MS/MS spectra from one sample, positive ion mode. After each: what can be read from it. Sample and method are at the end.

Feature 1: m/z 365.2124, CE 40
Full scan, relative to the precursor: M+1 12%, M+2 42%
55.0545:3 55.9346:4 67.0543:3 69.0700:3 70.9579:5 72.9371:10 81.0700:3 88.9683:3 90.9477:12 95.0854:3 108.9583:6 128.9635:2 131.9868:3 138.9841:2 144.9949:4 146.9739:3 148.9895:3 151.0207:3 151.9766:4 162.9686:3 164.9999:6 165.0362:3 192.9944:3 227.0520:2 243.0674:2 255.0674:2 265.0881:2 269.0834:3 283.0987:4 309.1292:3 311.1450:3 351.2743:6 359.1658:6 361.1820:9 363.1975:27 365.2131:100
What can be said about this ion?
Fragments with one fitting formula: 95.0854 C7H11+, 81.0700 C6H9+, 69.0700 C5H9+, 67.0543 C5H7+, 55.0545 C4H7+. Formula: undetermined. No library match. Eluted at 10.3 min.

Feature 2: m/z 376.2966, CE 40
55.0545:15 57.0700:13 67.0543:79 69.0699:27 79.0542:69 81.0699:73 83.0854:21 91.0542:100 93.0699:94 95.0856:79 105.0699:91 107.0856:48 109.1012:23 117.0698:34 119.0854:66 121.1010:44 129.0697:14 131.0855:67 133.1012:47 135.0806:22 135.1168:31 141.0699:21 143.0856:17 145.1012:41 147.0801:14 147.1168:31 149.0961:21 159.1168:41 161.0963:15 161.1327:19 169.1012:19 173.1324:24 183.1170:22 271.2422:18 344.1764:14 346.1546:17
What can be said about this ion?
Fragments with one fitting formula: 173.1324 C13H17+, 169.1012 C13H13+, 161.1327 C12H17+, 159.1168 C12H15+, 149.0961 C10H13O+, 147.1168 C11H15+, 145.1012 C11H13+, 143.0856 C11H11+, 141.0699 C11H9+, 135.1168 C10H15+, 135.0806 C9H11O+, 133.1012 C10H13+, 131.0855 C10H11+, 129.0697 C10H9+, 121.1010 C9H13+, 119.0854 C9H11+, 117.0698 C9H9+, 109.1012 C8H13+, 107.0856 C8H11+, 105.0699 C8H9+, 95.0856 C7H11+, 93.0699 C7H9+, 91.0542 C7H7+, 83.0854 C6H11+, 81.0699 C6H9+, 79.0542 C6H7+, 69.0699 C5H9+, 67.0543 C5H7+, 57.0700 C4H9+, 55.0545 C4H7+. Candidate ion formulas, none certain: C22H38N3O2+ (score 0.13, explains 100%). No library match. The spectrum may be mixed. Eluted at 10.3 min.

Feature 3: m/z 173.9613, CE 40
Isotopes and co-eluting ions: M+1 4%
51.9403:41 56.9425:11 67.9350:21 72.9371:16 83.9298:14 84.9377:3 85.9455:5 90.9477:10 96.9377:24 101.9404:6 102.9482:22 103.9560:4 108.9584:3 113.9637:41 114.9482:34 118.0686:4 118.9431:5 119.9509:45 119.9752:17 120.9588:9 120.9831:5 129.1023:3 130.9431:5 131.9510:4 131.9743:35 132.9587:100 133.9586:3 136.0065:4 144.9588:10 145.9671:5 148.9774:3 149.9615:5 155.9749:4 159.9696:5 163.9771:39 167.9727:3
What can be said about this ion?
Reads as inorganic or metal-containing ion. Eluted at 10.4 min.

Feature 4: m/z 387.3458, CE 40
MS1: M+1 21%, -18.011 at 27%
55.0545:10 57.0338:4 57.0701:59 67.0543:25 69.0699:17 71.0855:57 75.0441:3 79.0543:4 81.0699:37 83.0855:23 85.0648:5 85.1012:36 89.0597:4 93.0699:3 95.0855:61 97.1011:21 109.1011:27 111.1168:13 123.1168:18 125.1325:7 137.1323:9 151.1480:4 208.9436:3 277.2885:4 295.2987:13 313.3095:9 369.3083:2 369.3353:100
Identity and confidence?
A weak lead: MG 20:0, C23H46O4, [M+H]+. Eluted at 10.4 min.
Fragment ions: 55.0545 C4H7+ | 57.0338 C3H5O+ | 57.0701 C4H9+ | 67.0543 C5H7+ | 69.0699 C5H9+ | 71.0855 C5H11+ | 79.0543 C6H7+ | 81.0699 C6H9+ | 83.0855 C6H11+ | 85.0648 C5H9O+ | 85.1012 C6H13+ | 95.0855 C7H11+ | 97.1011 C7H13+ | 109.1011 C8H13+ | 111.1168 C8H15+ | 123.1168 C9H15+ | 125.1325 C9H17+ | 137.1323 C10H17+ | 277.2885 C20H37+ | 295.2987 C20H39O+ | 313.3095 C20H41O2+ | 369.3353 C23H45O3+

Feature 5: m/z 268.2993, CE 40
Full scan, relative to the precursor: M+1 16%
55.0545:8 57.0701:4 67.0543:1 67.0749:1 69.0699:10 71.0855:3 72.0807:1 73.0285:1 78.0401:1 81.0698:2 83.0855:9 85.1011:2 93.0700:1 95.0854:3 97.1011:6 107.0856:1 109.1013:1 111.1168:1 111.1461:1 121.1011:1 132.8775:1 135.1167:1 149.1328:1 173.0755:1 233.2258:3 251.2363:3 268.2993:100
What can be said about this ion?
C18H38N+; most likely C18H37N as [M+H]+. No structure assigned. Eluted at 10.4 min.
Chance of each structure for C18H37N [M+H]+: 0.44 2-dodecyl-6-methylpiperidine, CCCCCCCCCCCCC1CCCC(C)N1 | 0.21 Oleylamine, CCCCCCCCC=CCCCCCCCCN | 0.35 none of these
Fragment ions: 55.0545 C4H7+ | 57.0701 C4H9+ | 67.0543 C5H7+ | 69.0699 C5H9+ | 71.0855 C5H11+ | 72.0807 C4H10N+ | 81.0698 C6H9+ | 83.0855 C6H11+ | 85.1011 C6H13+ | 95.0854 C7H11+ | 97.1011 C7H13+ | 109.1013 C8H13+ | 111.1168 C8H15+ | 268.2993 C18H38N+ precursor

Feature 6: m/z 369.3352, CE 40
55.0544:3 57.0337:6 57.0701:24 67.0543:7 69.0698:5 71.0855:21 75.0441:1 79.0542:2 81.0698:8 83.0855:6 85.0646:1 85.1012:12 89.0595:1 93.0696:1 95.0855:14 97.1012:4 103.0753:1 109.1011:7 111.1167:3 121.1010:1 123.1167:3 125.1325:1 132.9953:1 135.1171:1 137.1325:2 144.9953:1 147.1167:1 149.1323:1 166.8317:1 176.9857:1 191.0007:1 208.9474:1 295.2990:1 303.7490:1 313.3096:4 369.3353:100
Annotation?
Likely the lipid MG 20:0 (C23H46O4, [M+H-H2O]+). The spectrum may be mixed. Eluted at 10.4 min.
Fragment ions: 55.0544 C4H7+ | 57.0337 C3H5O+ | 57.0701 C4H9+ | 67.0543 C5H7+ | 69.0698 C5H9+ | 71.0855 C5H11+ | 79.0542 C6H7+ | 81.0698 C6H9+ | 83.0855 C6H11+ | 85.1012 C6H13+ | 95.0855 C7H11+ | 97.1012 C7H13+ | 109.1011 C8H13+ | 111.1167 C8H15+ | 121.1010 C9H13+ | 123.1167 C9H15+ | 125.1325 C9H17+ | 137.1325 C10H17+ | 295.2990 C20H39O+ | 313.3096 C20H41O2+ | 369.3353 C23H45O3+ precursor

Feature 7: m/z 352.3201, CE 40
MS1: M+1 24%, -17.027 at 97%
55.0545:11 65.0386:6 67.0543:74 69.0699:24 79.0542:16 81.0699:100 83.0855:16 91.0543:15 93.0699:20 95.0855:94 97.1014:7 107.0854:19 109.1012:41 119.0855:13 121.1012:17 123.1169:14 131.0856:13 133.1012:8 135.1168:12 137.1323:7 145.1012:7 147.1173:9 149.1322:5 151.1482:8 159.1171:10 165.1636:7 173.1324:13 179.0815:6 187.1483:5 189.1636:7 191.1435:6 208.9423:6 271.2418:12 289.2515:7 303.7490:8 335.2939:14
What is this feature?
C22H42NO2+; most likely C22H38O2 as [M+NH4]+. No structure assigned. Likely class: Fatty Acyls. Eluted at 10.4 min.
Fragment ions: 55.0545 C4H7+ | 65.0386 C5H5+ | 67.0543 C5H7+ | 69.0699 C5H9+ | 79.0542 C6H7+ | 81.0699 C6H9+ | 83.0855 C6H11+ | 91.0543 C7H7+ | 93.0699 C7H9+ | 95.0855 C7H11+ | 97.1014 C7H13+ | 107.0854 C8H11+ | 109.1012 C8H13+ | 119.0855 C9H11+ | 121.1012 C9H13+ | 123.1169 C9H15+ | 131.0856 C10H11+ | 133.1012 C10H13+ | 135.1168 C10H15+ | 137.1323 C10H17+ | 145.1012 C11H13+ | 147.1173 C11H15+ | 149.1322 C11H17+ | 151.1482 C11H19+ | 159.1171 C12H15+ | 165.1636 C12H21+ | 173.1324 C13H17+ | 187.1483 C14H19+ | 189.1636 C14H21+ | 191.1435 C13H19O+ | 271.2418 C20H31+ | 289.2515 C20H33O+ | 335.2939 C22H39O2+

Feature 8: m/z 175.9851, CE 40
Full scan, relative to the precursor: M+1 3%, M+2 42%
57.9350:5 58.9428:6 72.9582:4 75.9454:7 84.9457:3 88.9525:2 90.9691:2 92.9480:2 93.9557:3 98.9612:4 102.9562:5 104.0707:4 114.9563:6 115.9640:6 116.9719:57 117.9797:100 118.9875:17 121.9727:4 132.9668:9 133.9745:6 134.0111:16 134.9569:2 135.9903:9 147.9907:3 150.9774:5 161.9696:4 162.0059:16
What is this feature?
Reads as inorganic or metal-containing ion. Eluted at 10.4 min.

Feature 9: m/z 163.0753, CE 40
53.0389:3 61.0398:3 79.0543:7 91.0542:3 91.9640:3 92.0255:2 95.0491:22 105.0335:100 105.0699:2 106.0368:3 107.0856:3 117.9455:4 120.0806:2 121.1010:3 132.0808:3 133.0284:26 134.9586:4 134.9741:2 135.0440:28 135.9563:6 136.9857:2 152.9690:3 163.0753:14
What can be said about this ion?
C10H11O2+; most likely C10H10O2 as [M+H]+. No structure assigned. The spectrum may be mixed. Eluted at 10.5 min.
Chance of each structure for C10H10O2 [M+H]+: 0.23 cyclopropyl benzoate, O=C(OC1CC1)c1ccccc1 | 0.20 Allyl benzoate, C=CCOC(=O)c1ccccc1 | 0.10 1-(7-methoxycyclohepta-1,3,4,6-tetraen-1-yl)ethanone, COC1=CC=C=CC=C1C(C)=O | 0.47 none of these
Fragment ions: 79.0543 C6H7+ | 95.0491 C6H7O+ | 105.0335 C7H5O+ | 133.0284 C8H5O2+ | 135.0440 C8H7O2+ | 163.0753 C10H11O2+ precursor

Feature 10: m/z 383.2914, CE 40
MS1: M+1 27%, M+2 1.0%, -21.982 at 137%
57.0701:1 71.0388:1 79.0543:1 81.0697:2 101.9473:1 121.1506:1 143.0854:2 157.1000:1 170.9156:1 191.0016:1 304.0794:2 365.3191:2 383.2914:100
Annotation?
Composition C24H40NaO2+; not identified further. Another ion of the same compound would help confirm this. Eluted at 10.5 min.

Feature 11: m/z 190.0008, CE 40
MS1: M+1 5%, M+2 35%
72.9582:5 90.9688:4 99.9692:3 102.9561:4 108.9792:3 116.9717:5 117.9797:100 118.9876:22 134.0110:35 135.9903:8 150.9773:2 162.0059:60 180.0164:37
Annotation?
Likely nickel adduct ion: NiC5H10NO3+. Eluted at 10.5 min.

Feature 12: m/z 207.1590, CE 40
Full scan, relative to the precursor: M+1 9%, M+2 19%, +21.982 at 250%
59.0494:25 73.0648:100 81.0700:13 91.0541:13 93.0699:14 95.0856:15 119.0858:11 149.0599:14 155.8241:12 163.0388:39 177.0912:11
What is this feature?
Ion formula probably C10H23O4+. Eluted at 10.5 min.
Fragment ions: 59.0494 C3H7O+ | 73.0648 C4H9O+ | 81.0700 C6H9+ | 91.0541 C7H7+ | 93.0699 C7H9+ | 95.0856 C7H11+ | 119.0858 C9H11+

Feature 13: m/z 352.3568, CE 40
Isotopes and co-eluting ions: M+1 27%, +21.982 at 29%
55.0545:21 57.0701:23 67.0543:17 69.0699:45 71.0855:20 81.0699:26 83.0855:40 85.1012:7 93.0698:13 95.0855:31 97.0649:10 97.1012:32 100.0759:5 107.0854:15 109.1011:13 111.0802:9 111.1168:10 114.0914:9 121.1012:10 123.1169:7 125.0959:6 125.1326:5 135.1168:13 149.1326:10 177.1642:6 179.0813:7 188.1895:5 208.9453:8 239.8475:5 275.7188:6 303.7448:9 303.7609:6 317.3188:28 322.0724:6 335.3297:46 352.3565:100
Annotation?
C23H46NO+; most likely C23H45NO as [M+H]+. No structure assigned. Likely class: Fatty Acyls. Eluted at 10.5 min.
Fragment ions: 55.0545 C4H7+ | 57.0701 C4H9+ | 67.0543 C5H7+ | 69.0699 C5H9+ | 71.0855 C5H11+ | 81.0699 C6H9+ | 83.0855 C6H11+ | 85.1012 C6H13+ | 93.0698 C7H9+ | 95.0855 C7H11+ | 97.0649 C6H9O+ | 97.1012 C7H13+ | 100.0759 C5H10NO+ | 107.0854 C8H11+ | 109.1011 C8H13+ | 111.0802 C7H11O+ | 111.1168 C8H15+ | 114.0914 C6H12NO+ | 121.1012 C9H13+ | 123.1169 C9H15+ | 125.0959 C8H13O+ | 125.1326 C9H17+ | 135.1168 C10H15+ | 149.1326 C11H17+ | 177.1642 C13H21+ | 317.3188 C23H41+ | 335.3297 C23H43O+ | 352.3565 C23H46NO+ precursor

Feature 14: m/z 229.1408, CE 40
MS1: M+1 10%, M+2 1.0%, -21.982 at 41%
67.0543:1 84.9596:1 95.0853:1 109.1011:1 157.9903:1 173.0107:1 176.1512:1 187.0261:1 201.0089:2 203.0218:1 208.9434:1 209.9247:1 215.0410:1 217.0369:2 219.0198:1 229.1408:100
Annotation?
Formula: undetermined. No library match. Eluted at 10.5 min.

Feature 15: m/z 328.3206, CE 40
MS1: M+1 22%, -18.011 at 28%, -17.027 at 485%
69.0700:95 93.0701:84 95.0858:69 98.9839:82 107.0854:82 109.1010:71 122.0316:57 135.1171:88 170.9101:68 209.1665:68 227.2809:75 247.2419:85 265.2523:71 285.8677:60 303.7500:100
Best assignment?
Ion formula probably C20H42NO2+. Eluted at 10.6 min.
Fragment ions: 69.0700 C5H9+ | 93.0701 C7H9+ | 95.0858 C7H11+ | 107.0854 C8H11+ | 109.1010 C8H13+ | 135.1171 C10H15+ | 247.2419 C18H31+ | 265.2523 C18H33O+

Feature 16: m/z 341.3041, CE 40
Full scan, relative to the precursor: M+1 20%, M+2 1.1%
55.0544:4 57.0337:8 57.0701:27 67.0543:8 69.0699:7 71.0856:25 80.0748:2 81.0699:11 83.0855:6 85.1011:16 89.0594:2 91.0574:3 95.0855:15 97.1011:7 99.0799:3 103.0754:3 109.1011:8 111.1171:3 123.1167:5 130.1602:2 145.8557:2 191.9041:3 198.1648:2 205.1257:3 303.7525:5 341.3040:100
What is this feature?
Likely the lipid MG 18:0 (C21H42O4, [M+H-H2O]+). Eluted at 10.6 min.
Fragment ions: 55.0544 C4H7+ | 57.0337 C3H5O+ | 57.0701 C4H9+ | 67.0543 C5H7+ | 69.0699 C5H9+ | 71.0856 C5H11+ | 81.0699 C6H9+ | 83.0855 C6H11+ | 85.1011 C6H13+ | 95.0855 C7H11+ | 97.1011 C7H13+ | 99.0799 C6H11O+ | 103.0754 C5H11O2+ | 109.1011 C8H13+ | 111.1171 C8H15+ | 123.1167 C9H15+ | 341.3040 C21H41O3+ precursor

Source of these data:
Source: Homo sapiens
Mass spectrometer: Thermo Q Exactive HF-X Orbitrap
Sample metadata: treatment: beta-glucan; method: reversed phase C18, positive mode; material: monocytes (cultured cells); chromatography: Reversed phase; ACQUITY UPLC BEH C18 (100 x 2.1mm,1.7um); sample source: Cultured cells
Data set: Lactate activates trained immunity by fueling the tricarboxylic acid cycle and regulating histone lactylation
